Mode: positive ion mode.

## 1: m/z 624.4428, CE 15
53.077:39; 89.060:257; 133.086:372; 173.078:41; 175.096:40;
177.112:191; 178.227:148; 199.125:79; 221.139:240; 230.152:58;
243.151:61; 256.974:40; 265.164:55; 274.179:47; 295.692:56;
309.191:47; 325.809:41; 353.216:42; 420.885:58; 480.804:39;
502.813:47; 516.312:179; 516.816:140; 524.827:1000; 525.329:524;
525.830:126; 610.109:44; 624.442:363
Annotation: Fragments with one fitting formula: 133.086 C6H13O3+, 89.060 C4H9O2+.

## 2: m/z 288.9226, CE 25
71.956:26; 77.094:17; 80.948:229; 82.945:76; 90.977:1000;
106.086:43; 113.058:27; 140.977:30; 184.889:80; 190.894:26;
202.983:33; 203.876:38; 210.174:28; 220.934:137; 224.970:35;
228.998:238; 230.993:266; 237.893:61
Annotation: Likely inorganic or metal-containing ion. (p = 0.80).

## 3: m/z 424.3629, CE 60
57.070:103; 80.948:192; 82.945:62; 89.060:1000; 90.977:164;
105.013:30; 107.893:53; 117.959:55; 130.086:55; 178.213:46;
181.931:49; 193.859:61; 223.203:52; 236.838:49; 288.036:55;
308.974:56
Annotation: Tentatively Laureth-5, CCCCCCCCCCCCOCCOCCOCCOCCOCCO or a related isomer (C22H46O6, [M+NH4]+). This scan alone may not settle the call. (p = 0.53).
Possible structures for C22H46O6 [M+NH4]+ (probability): Laureth-5, CCCCCCCCCCCCOCCOCCOCCOCCOCCO: 0.53; none of these: 0.47
Peak formulas, by exact mass: 57.070: C4H9+

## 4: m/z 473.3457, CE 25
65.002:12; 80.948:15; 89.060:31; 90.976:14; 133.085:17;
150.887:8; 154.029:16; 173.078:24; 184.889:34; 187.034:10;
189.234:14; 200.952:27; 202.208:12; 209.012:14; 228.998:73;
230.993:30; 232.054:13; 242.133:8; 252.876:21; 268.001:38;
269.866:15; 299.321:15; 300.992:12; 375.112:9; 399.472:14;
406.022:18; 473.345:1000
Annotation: Ion formula probably C24H50NaO7+. This ion alone may not settle the call.

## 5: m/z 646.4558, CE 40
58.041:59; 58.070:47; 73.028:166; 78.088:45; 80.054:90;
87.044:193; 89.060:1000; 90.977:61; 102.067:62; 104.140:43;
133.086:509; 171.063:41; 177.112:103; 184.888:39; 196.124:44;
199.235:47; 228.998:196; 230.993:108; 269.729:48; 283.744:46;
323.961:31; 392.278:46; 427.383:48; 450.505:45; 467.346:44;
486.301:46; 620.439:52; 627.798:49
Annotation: Fragments with one fitting formula: 133.086 C6H13O3+, 89.060 C4H9O2+, 87.044 C4H7O2+, 73.028 C3H5O2+.

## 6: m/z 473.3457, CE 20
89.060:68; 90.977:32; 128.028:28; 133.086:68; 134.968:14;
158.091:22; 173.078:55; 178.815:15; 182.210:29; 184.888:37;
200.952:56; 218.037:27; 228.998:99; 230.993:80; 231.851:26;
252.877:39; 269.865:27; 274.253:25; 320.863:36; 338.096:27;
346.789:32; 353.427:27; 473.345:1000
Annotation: Ion formula probably C24H50NaO7+. This ion alone may not settle the call.

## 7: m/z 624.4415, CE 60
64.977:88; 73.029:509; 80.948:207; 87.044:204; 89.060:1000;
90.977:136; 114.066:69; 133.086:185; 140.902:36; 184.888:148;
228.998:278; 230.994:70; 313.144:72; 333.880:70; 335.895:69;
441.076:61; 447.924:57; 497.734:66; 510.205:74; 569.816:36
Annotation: Fragments with one fitting formula: 133.086 C6H13O3+, 89.060 C4H9O2+, 87.044 C4H7O2+, 73.029 C3H5O2+.

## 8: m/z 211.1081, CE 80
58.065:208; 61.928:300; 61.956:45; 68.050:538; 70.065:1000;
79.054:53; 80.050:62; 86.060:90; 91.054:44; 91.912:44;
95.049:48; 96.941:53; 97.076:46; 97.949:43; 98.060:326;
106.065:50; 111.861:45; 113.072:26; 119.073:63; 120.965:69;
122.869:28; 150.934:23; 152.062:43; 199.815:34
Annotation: Likely formula C10H14N2O3 ([M+H]+, ion C10H15N2O3+). Class: Carboxylic acids and derivatives. (p = 0.85).
Possible structures for C10H14N2O3 [M+H]+ (probability): Cyclic-Pro-hyp, O=C1C2CC(O)CN2C(=O)C2CCCN12: 0.15; none of these: 0.85
Peak formulas, by exact mass: 58.065: C3H8N+; 68.050: C4H6N+; 70.065: C4H8N+; 79.054: C6H7+; 80.050: C5H6N+; 86.060: C4H8NO+; 91.054: C7H7+; 95.049: C6H7O+; 97.076: C5H9N2+; 98.060: C5H8NO+; 106.065: C7H8N+

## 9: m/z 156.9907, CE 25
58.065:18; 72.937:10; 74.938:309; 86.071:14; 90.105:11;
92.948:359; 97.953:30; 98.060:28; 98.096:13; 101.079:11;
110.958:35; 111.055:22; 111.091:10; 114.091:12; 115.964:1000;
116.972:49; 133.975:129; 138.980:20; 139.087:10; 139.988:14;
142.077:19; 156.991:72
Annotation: Likely inorganic or metal-containing ion. (p = 0.80).

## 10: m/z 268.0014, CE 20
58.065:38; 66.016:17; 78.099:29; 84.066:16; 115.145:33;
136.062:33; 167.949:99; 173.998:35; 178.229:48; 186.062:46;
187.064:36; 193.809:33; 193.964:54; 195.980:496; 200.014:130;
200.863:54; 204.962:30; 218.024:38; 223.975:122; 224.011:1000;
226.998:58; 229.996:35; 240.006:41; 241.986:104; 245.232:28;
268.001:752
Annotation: Ranked ion formulas (unconfirmed): C11H7ClNO5+ (52% of fragment height). Neutral losses: CO2 to 224.011.

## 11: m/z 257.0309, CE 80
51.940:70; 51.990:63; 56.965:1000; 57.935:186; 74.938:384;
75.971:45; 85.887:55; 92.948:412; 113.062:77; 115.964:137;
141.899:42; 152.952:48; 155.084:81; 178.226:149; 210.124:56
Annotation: Likely inorganic or metal-containing ion. (p = 0.80).

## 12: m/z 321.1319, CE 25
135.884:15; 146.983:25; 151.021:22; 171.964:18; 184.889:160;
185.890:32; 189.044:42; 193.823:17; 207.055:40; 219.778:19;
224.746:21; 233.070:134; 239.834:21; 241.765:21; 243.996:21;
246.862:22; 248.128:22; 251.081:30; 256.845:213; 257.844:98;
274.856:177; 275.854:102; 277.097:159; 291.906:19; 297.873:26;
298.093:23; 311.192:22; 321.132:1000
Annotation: Ion formula probably C12H26KO7+. This ion alone may not settle the call.

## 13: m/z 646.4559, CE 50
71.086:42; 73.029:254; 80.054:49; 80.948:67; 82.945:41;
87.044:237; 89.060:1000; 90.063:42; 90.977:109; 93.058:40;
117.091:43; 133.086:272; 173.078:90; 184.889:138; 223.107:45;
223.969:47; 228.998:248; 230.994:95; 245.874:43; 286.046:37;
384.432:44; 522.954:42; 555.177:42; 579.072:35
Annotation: Fragments with one fitting formula: 133.086 C6H13O3+, 89.060 C4H9O2+, 87.044 C4H7O2+, 73.029 C3H5O2+.

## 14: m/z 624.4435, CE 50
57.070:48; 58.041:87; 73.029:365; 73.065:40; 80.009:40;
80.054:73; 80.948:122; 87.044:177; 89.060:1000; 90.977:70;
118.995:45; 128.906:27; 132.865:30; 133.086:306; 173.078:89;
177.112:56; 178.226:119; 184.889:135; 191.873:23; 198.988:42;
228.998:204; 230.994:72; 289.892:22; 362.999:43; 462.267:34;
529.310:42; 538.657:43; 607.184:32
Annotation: Fragments with one fitting formula: 133.086 C6H13O3+, 89.060 C4H9O2+, 87.044 C4H7O2+, 73.029 C3H5O2+.

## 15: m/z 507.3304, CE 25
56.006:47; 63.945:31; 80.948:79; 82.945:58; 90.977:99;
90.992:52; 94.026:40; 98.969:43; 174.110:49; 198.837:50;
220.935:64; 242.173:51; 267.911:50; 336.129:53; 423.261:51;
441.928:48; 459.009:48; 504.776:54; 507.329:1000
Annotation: Ion formula probably C27H48NaO7+. This ion alone may not settle the call.

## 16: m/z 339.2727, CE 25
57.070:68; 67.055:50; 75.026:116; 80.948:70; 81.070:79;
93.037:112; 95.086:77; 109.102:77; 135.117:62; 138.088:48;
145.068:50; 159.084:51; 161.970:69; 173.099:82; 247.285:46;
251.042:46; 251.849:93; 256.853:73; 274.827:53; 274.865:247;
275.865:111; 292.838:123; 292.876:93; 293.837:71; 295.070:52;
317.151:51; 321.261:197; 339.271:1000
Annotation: Neutral losses: H2O to 321.261. Fragments with one fitting formula: 135.117 C10H15+, 109.102 C8H13+, 95.086 C7H11+, 81.070 C6H9+, 67.055 C5H7+, 57.070 C4H9+.

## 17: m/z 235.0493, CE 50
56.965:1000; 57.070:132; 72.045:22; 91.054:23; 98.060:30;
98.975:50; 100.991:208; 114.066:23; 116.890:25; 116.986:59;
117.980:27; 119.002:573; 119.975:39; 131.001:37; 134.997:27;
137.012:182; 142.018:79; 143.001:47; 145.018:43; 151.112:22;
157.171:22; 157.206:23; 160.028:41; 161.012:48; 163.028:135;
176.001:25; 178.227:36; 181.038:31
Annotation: Probably not a sample metabolite as such: calcium adduct ion, CaC7H15O6+. (p = 0.62).

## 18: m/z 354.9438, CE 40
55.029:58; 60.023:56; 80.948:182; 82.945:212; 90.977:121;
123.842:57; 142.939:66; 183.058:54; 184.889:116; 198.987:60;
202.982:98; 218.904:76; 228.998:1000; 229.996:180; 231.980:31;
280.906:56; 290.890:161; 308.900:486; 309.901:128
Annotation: Likely inorganic or metal-containing ion. (p = 0.65).

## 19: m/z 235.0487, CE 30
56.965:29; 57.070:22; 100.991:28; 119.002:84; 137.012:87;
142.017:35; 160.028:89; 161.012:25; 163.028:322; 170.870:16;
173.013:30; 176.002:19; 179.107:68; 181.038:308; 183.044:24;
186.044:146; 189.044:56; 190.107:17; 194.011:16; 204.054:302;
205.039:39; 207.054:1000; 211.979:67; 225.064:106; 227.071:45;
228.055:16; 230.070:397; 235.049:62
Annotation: Likely metal adduct ion. (p = 0.80).

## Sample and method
Species named by the depositors: Homo sapiens
Data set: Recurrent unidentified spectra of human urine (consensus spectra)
